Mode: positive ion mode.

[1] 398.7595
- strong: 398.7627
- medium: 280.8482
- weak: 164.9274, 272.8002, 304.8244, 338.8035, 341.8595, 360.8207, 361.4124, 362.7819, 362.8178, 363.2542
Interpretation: Likely inorganic or metal-containing ion. A better scan would help confirm this. (p = 0.74). RT = 1.3 min

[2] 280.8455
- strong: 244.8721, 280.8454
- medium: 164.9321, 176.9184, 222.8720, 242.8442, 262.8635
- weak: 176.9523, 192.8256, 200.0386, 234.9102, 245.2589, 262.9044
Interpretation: Likely inorganic or metal-containing ion. A better scan would help confirm this. (p = 0.72). RT = 1.7 min

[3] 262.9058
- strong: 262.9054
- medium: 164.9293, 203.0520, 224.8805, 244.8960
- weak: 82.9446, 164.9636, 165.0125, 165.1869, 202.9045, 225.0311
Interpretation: Likely inorganic or metal-containing ion. (p = 0.80). RT = 1.3 min

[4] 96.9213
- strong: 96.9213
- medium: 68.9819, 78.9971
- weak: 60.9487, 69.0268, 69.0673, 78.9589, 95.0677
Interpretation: Likely inorganic or metal-containing ion. A better scan would help confirm this. (p = 0.76). RT = 1.7 min

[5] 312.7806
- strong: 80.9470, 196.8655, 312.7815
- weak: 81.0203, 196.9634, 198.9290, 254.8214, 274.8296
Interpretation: Probably not a sample metabolite as such: salt cluster ion, Cl5Na6+. (p = 0.91). RT = 1.3 min

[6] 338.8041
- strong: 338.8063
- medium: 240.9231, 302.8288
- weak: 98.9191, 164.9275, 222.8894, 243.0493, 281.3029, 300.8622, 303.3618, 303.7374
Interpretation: Likely inorganic or metal-containing ion. (p = 0.80). RT = 1.3 min

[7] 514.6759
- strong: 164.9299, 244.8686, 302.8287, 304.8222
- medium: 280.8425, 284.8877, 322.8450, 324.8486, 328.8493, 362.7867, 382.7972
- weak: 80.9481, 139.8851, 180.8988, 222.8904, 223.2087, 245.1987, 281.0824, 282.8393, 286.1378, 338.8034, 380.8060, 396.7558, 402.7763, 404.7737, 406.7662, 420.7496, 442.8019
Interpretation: Likely inorganic or metal-containing ion. (p = 0.80). RT = 1.3 min

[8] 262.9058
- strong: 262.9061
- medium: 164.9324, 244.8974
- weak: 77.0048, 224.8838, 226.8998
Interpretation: Likely inorganic or metal-containing ion. (p = 0.80). RT = 1.8 min

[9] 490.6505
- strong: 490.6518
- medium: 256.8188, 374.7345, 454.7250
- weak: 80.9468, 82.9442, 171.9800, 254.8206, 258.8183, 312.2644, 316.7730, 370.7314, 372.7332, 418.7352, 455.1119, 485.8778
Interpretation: Likely inorganic or metal-containing ion. (p = 0.80). RT = 1.3 min

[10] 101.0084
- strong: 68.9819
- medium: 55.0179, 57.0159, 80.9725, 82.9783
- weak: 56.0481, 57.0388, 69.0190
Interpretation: Likely inorganic or metal-containing ion. A better scan would help confirm this. (p = 0.77). RT = 1.8 min

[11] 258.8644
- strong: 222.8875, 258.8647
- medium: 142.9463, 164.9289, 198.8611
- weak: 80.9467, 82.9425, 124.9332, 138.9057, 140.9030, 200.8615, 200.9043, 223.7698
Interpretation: Likely inorganic or metal-containing ion. (p = 0.80). RT = 1.3 min

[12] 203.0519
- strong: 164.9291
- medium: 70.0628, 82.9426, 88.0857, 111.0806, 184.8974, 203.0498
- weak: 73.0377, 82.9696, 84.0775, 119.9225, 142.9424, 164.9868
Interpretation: Likely inorganic or metal-containing ion. (p = 0.80). RT = 1.8 min

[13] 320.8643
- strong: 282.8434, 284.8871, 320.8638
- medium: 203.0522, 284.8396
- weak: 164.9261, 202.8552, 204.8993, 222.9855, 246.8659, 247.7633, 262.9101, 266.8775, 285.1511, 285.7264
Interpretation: Likely inorganic or metal-containing ion. (p = 0.80). RT = 1.3 min

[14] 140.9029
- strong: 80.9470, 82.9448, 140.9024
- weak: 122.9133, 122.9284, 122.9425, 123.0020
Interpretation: [M+Na]+ of CHCl3; a weak lead is Chloroform, ClC(Cl)Cl or something close to it. (p = 0.52). RT = 1.7 min.
Annotated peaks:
- m/z 140.9024 precursor
- m/z 82.9448 CHCl2+ (loss of ClNa)
Structure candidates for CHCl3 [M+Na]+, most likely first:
- Chloroform, ClC(Cl)Cl 0.47
- not listed 0.53

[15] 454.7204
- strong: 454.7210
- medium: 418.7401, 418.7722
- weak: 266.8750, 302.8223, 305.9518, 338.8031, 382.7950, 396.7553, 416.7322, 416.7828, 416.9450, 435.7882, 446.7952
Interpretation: Likely inorganic or metal-containing ion. A better scan would help confirm this. (p = 0.68). RT = 1.4 min

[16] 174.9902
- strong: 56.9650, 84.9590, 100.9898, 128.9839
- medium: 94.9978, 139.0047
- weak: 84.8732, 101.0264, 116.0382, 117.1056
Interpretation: Likely inorganic or metal-containing ion. (p = 0.80). RT = 1.9 min

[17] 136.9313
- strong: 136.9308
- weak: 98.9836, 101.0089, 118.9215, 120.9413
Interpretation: Likely inorganic or metal-containing ion. (p = 0.80). RT = 1.6 min

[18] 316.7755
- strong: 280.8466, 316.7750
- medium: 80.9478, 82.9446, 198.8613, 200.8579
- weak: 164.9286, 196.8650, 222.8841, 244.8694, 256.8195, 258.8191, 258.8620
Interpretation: Likely inorganic or metal-containing ion. (p = 0.80). RT = 1.3 min

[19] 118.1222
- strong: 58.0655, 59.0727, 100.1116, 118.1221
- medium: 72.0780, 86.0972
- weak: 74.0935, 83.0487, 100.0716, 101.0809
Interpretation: [M+H]+ of C6H15NO, probably N,N-Diethylethanolamine, CCN(CC)CCO. (p = 0.85). RT = 1.5 min.
Annotated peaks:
- m/z 118.1221 precursor
- m/z 100.1116 C6H14N+ (loss of H2O)
- m/z 86.0972 C5H12N+ (loss of CH4O)
- m/z 58.0655 C3H8N+ (loss of C3H8O)
Structure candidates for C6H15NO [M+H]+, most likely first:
- N,N-Diethylethanolamine, CCN(CC)CCO 0.85
- not listed 0.15

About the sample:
Source: Mus musculus
Mass spectrometer: 6545 Q-TOF LC/MS
Study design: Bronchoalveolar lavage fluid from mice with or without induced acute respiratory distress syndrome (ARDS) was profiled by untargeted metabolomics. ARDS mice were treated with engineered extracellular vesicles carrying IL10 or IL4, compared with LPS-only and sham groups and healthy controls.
Treatment: LPS ARDS plus IL4 engineered EVs
Material: bronchoalveolar lavage fluid
Extract: chloroform-methanol-water (1:3:1)
Health: ARDS model
Latitude and longitude as deposited: 40.00 N, 83.02 W
Study: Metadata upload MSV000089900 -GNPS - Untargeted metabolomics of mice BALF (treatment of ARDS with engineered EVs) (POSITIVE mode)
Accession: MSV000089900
